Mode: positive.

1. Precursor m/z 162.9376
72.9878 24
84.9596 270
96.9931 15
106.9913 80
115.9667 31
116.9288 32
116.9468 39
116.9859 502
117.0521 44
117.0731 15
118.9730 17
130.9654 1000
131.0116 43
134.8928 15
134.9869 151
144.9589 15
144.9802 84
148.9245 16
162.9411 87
Reads as inorganic or metal-containing ion. Confidence 0.80. Eluted at 1245 s.

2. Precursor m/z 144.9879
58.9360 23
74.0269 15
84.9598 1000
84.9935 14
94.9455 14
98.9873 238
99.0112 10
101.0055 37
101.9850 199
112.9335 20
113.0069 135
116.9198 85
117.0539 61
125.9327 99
Reads as inorganic or metal-containing ion. Confidence 0.80. Eluted at 1249 s.

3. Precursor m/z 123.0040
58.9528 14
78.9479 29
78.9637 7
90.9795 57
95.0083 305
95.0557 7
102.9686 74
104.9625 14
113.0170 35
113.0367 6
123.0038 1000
Reads as inorganic or metal-containing ion. Confidence 0.80. Eluted at 1250 s.

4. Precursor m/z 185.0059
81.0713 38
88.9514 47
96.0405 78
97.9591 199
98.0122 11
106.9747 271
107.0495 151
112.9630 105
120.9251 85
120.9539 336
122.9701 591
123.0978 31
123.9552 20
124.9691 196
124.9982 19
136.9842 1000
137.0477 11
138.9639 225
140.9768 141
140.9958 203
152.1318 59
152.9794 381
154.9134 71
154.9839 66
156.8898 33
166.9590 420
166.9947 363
Reads as inorganic or metal-containing ion. Confidence 0.80. Eluted at 1252 s.

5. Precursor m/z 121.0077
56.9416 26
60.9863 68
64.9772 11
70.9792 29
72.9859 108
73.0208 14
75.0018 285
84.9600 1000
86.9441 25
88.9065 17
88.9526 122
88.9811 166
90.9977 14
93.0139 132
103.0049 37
Reads as inorganic or metal-containing ion. Confidence 0.80. Eluted at 1253 s.

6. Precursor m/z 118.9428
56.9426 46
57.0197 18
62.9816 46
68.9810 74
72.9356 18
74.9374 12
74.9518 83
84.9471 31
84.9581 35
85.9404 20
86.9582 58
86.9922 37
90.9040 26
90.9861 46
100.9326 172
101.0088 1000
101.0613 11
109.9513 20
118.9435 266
Reads as inorganic or metal-containing ion. Confidence 0.80. Eluted at 1254 s.

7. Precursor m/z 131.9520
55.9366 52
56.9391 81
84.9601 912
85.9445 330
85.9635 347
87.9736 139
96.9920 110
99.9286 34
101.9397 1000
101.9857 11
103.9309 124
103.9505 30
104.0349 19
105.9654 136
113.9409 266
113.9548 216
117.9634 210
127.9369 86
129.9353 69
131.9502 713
Reads as inorganic or metal-containing ion. Confidence 0.80. Eluted at 1255 s.

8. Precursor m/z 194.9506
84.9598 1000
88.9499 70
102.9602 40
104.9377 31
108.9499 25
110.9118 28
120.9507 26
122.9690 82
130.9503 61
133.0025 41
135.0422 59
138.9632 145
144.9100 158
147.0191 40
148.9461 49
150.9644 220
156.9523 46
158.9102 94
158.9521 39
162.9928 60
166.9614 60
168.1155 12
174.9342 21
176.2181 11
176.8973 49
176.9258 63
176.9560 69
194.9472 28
Reads as inorganic or metal-containing ion. Confidence 0.80. Eluted at 1256 s.

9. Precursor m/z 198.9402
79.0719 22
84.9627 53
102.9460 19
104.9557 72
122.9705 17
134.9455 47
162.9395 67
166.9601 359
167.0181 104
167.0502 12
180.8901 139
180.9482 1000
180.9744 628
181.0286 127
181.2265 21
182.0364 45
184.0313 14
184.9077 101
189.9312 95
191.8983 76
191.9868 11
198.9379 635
Reads as inorganic or metal-containing ion. Confidence 0.80. Eluted at 1257 s.

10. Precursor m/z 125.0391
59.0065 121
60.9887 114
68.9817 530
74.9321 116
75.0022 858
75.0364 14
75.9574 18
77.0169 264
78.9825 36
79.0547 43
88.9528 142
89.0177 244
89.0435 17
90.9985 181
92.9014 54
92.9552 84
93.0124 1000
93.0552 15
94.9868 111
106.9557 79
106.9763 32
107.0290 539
Likely aluminium adduct ion: AlC2H10O4+. Confidence 0.68. Eluted at 1259 s.

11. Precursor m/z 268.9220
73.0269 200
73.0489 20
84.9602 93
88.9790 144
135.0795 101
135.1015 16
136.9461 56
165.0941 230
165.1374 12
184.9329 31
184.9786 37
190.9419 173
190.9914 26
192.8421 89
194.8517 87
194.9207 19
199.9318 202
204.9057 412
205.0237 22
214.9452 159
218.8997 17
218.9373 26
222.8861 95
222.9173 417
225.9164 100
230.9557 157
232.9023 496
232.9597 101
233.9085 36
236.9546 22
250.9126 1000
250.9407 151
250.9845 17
Reads as inorganic or metal-containing ion. Confidence 0.65. Eluted at 1260 s.

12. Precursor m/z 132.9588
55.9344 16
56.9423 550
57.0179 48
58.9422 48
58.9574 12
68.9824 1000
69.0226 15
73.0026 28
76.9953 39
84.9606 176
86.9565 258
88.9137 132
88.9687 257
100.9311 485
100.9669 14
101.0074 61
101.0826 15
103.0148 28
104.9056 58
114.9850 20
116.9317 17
Reads as inorganic or metal-containing ion. Confidence 0.80. Eluted at 1261 s.

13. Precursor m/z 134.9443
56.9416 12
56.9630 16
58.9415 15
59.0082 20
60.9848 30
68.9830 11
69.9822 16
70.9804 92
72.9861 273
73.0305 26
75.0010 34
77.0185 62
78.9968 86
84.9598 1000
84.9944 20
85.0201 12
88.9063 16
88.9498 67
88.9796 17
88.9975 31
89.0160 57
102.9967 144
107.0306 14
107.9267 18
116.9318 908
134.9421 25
Reads as inorganic or metal-containing ion. Confidence 0.80. Eluted at 1261 s.

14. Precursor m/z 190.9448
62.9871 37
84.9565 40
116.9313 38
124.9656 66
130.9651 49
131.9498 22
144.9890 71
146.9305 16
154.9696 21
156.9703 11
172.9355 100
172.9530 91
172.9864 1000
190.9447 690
Reads as inorganic or metal-containing ion. Confidence 0.80. Eluted at 1262 s.

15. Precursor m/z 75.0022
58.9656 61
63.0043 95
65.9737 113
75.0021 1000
Reads as inorganic or metal-containing ion. A better scan would help confirm this. Confidence 0.78. Eluted at 1263 s.

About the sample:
Source: Mus musculus
Instrument: 6545 Q-TOF LC/MS
Preparation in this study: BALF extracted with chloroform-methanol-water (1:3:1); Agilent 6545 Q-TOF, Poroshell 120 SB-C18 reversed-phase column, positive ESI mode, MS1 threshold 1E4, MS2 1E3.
Run details: material: bronchoalveolar lavage fluid; health: ARDS; treatment: ARDS, engineered EVs (IL4); latitude and longitude as deposited: 40.00 N, 83.02 W; extract: chloroform-methanol-water (1:3:1)
Study: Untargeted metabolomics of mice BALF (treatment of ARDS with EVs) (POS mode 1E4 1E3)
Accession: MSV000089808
